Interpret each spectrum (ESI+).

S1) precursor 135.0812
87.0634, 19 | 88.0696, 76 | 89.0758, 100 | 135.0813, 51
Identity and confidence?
Ion formula probably C9H11O+. A better scan would help confirm this. It comes off at 1.9 min.

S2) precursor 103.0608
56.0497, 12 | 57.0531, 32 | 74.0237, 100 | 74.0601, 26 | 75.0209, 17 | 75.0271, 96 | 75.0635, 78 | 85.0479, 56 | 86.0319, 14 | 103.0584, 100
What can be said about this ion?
Not annotated. It comes off at 1.9 min.

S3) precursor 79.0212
61.0108, 21 = C2H5S+ | 62.0187, 5 | 63.9979, 61 | 79.0212, 100 = C2H7OS+ precursor
What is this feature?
Dimethyl sulfoxide, C[S+](C)[O-]; C2H6OS, [M+H]+. No standard was run. Estimated probability 0.90. It comes off at 1.9 min.
Candidates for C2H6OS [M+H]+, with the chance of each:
0.90 Dimethyl sulfoxide, C[S+](C)[O-]
0.10 none of these

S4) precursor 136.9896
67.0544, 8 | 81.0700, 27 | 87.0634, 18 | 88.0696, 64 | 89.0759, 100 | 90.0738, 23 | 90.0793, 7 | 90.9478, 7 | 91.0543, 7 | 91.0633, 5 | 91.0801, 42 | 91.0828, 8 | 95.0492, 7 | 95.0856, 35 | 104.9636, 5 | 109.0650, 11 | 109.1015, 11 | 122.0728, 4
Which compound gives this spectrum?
Unknown. It comes off at 1.9 min.

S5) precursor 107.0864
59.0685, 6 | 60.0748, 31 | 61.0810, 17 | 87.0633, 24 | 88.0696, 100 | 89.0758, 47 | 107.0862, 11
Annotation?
Ion formula probably C8H11+. A better scan would help confirm this. Some main peaks are unassigned, so the spectrum may be mixed. It comes off at 1.9 min.

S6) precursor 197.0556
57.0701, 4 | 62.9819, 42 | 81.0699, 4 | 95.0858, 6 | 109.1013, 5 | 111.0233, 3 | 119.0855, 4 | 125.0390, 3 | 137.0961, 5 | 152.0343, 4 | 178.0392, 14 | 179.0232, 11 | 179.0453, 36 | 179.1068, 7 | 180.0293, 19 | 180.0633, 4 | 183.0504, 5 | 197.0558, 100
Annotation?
Precursor loses NH3 to 180.0293, H2O to 179.0453, CH3NO to 152.0343. Fragments with one fitting formula: 57.0701 C4H9+. It comes off at 1.9 min.

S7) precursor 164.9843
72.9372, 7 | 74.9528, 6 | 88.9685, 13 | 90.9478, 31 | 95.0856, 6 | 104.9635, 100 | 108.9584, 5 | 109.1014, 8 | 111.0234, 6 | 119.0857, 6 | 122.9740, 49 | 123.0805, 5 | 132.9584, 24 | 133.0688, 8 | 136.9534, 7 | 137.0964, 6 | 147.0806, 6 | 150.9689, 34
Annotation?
Reads as iron adduct ion (FeC3H9O4+). Estimated probability 0.97. It comes off at 1.9 min.

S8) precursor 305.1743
69.0337, 9 = C4H5O+ | 88.0697, 12 | 89.0760, 9 | 107.0864, 16 = C8H11+ | 135.0813, 44 = C9H11O+ | 143.0856, 10 = C11H11+ | 153.0920, 100 = C9H13O2+ | 157.1014, 18 = C12H13+ | 185.1326, 11 = C14H17+ | 199.1120, 6 = C14H15O+ | 213.1277, 21 = C15H17O+ | 227.1070, 7 = C15H15O2+ | 241.1221, 14 = C16H17O2+ | 258.9826, 5
What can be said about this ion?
Ion formula probably C18H25O4+. This spectrum alone may not be enough to confirm it. Estimated probability 0.59. It comes off at 1.9 min.

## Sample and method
MS platform: Q Exactive HF
Study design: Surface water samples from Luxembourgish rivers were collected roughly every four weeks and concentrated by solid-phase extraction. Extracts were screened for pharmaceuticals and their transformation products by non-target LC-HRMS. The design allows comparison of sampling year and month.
Sample metadata: extract: solid-phase extraction (HLB disk), acetonitrile/water 10:90; method: LC-HRMS Q Exactive HF, positive mode; material: river surface water; setting: river, Luxembourg monitoring
Data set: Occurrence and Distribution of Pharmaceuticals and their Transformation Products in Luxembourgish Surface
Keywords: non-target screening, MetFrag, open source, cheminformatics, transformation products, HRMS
